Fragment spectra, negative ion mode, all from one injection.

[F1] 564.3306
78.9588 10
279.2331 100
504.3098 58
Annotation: C27H51NO9P-; most likely C26H50NO7P as [M+HCOO]-. No structure assigned. Likely class: Glycerophospholipids.
Assigned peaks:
- 78.9588 O3P-
- 279.2331 C18H31O2-
- 504.3098 C25H47NO7P- loss of C2H4O2

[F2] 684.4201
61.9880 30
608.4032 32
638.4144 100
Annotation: The ion is C33H58N5O10-.
Assigned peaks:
- 608.4032 C31H54N5O7- loss of C2H4O3
- 638.4144 C32H56N5O8- loss of CH2O2

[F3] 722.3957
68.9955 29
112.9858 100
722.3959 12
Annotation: The ion is C33H57N5NaO11-. Another ion of the same compound would help confirm this.
Assigned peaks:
- 68.9955 CH2NaO2-
- 112.9858 C2H2NaO4-
- 722.3959 precursor

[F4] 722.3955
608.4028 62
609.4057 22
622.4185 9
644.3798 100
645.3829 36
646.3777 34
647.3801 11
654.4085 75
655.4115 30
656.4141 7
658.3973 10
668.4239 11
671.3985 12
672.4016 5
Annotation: The ion is C33H57N5NaO11-. Another ion of the same compound would help confirm this.

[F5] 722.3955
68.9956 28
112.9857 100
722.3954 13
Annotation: The ion is C33H57N5NaO11-. Another ion of the same compound would help confirm this.
Assigned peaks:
- 68.9956 CH2NaO2-
- 112.9857 C2H2NaO4-
- 722.3954 precursor

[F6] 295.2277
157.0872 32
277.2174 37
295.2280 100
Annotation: A weak lead: FA 18:2;O, C18H32O3, [M-H]-.
Assigned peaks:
- 157.0872 C8H13O3- loss of C10H18
- 277.2174 C18H29O2- loss of H2O
- 295.2280 precursor

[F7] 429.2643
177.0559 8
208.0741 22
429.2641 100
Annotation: Best ion formula, uncertain: C26H37O5-. Likely class: Prenol lipids.
Assigned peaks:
- 177.0559 C10H9O3-
- 208.0741 C11H12O4-•
- 429.2641 precursor

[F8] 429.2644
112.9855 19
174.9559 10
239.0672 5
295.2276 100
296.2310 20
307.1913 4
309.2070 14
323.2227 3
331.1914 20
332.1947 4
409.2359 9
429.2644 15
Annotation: Best ion formula, uncertain: C26H37O5-. A better scan would help confirm this.
Assigned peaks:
- 295.2276 C18H31O3- loss of C8H6O2
- 307.1913 C18H27O4- loss of C8H10O
- 309.2070 C18H29O4- loss of C8H8O
- 331.1914 C20H27O4- loss of C6H10O
- 429.2644 precursor
